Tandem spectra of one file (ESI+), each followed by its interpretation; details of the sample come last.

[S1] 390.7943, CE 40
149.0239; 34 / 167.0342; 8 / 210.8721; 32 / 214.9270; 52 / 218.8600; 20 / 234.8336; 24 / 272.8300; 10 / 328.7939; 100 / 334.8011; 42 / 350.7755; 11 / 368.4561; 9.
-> Likely inorganic or metal-containing ion. (p = 0.80) The spectrum may be mixed. tR 988 s.

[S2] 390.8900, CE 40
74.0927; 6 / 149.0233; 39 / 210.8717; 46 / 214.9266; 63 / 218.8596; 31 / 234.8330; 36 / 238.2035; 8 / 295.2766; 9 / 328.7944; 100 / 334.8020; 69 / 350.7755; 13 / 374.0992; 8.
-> Likely inorganic or metal-containing ion. (p = 0.80) The spectrum may be mixed. tR 988 s.

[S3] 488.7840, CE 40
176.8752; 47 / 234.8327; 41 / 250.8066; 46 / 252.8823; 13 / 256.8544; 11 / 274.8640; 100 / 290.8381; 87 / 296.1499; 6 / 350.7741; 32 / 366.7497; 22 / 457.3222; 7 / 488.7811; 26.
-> Likely inorganic or metal-containing ion. (p = 0.80). tR 989 s.

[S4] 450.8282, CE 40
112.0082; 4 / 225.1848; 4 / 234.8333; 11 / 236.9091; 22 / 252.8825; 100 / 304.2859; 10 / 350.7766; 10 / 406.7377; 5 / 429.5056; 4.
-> Likely inorganic or metal-containing ion. (p = 0.80). tR 989 s.

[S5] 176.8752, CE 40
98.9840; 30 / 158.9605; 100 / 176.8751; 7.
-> Likely inorganic or metal-containing ion. (p = 0.80) The spectrum may be mixed. tR 989 s.

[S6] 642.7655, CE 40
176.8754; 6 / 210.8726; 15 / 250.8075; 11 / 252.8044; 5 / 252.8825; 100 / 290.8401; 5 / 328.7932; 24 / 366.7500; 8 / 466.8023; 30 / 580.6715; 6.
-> Likely inorganic or metal-containing ion. (p = 0.80). tR 990 s.

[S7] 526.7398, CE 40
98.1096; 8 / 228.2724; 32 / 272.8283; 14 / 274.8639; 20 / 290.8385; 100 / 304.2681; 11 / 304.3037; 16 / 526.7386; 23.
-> Likely inorganic or metal-containing ion. (p = 0.80). tR 990 s.

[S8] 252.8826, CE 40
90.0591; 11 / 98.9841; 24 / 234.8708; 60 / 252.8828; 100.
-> Likely inorganic or metal-containing ion. This scan alone may not settle the call. (p = 0.78). tR 990 s.

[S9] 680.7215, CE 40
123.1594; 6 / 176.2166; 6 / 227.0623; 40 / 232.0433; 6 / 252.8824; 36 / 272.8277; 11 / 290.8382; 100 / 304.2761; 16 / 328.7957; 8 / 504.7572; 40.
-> Likely inorganic or metal-containing ion. (p = 0.65). tR 991 s.

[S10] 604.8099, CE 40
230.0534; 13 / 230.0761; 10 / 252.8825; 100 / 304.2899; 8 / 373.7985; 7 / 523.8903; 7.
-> Likely inorganic or metal-containing ion. (p = 0.65). tR 991 s.

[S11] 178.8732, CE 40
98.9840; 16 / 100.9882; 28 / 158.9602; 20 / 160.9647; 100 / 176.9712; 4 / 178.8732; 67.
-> Likely inorganic or metal-containing ion. (p = 0.80). tR 991 s.

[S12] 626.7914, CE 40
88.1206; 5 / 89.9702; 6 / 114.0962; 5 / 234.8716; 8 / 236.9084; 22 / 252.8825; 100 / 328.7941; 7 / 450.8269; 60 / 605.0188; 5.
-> Likely inorganic or metal-containing ion. (p = 0.80). tR 991 s.

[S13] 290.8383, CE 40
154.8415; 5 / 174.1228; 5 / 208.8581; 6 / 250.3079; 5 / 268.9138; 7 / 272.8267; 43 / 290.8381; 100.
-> Likely inorganic or metal-containing ion. (p = 0.65). tR 992 s.

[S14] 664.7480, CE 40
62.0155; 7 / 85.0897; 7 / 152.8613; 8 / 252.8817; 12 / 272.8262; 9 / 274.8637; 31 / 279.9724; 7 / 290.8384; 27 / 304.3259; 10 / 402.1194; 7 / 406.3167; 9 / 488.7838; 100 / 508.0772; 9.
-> Likely inorganic or metal-containing ion. (p = 0.65). tR 993 s.

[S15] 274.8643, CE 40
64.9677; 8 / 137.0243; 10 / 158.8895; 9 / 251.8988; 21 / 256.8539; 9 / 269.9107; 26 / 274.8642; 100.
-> Likely inorganic or metal-containing ion. (p = 0.65). tR 993 s.

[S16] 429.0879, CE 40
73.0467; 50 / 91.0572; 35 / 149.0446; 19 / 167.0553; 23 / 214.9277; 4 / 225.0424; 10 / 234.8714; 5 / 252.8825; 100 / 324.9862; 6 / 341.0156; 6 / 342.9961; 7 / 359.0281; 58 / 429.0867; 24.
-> Likely siloxane background ion. (p = 0.95) The spectrum may be mixed. tR 993 s.

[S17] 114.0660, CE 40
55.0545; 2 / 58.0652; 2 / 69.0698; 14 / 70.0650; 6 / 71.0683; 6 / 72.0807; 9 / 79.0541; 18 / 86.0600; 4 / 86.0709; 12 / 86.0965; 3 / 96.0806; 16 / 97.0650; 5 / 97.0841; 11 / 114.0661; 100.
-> The ion is C4H8N3O+. This scan alone may not settle the call. The spectrum may be mixed. tR 994 s.

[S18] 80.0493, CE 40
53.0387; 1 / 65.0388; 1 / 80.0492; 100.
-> The ion is C5H6N+. Another ion of the same compound would help confirm this. (p = 0.98). tR 995 s.
Peak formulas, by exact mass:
- 80.0492 = C5H6N+ precursor
- 53.0387 = C4H5+ (loss of HCN)

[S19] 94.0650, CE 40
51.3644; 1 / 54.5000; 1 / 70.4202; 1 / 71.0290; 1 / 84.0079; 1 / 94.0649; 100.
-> Tentative composition C6H8N+. Possibly formed in the source. tR 995 s.

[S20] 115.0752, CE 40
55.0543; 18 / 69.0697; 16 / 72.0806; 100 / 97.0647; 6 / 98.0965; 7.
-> C6H11O2+; most likely C6H10O2 as [M+H]+. No structure assigned. Some main peaks are unassigned, so the spectrum may be mixed. The spectrum may be mixed. tR 996 s.

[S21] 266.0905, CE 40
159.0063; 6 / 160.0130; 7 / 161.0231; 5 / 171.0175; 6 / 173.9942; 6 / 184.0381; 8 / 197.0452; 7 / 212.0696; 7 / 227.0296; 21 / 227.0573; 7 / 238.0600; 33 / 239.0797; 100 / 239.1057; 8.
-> Mass differences fit HCN to 239.0797, C2H4 to 238.0600. tR 997 s.

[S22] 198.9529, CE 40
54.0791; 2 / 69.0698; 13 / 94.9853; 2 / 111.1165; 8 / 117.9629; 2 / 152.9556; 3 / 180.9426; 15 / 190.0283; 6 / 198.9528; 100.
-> [M+Na]+ of CH6O6P2, probably Medronic acid, O=P(O)(O)CP(=O)(O)O. tR 997 s.

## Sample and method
Acquired on: Thermo Q Exactive HF-X Orbitrap
Run type: pooled QC
Method: data-dependent MS/MS, positive mode
Run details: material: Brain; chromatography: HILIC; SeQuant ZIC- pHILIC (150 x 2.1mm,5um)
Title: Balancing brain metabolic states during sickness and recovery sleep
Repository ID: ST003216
